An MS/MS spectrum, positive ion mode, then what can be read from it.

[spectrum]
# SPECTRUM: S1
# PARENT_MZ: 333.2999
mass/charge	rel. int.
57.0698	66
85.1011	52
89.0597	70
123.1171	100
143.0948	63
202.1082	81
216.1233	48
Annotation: Ion C19H41O4+, likely [M+H]+ of C19H40O4; structure open. Elutes at 195 s. Energy setting: 30.
Assigned peaks: 123.1171 = C9H15+; 85.1011 = C6H13+; 57.0698 = C4H9+

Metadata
Organism or sample type: Caenorhabditis elegans
Mass spectrometer: Thermo Orbitrap ID-X Tribrid
Run details: genotype: wild type; method: positive mode lipidomics, C18; medium: NGM plates with OP50, 51 mM NaCl; material: whole worms (day 1 adults); time: day 1 adult; chromatography: Reversed phase; Thermo Accucore Vanquish C18+ UHPLC (100 x 2.1mm, 1.5um)
Study: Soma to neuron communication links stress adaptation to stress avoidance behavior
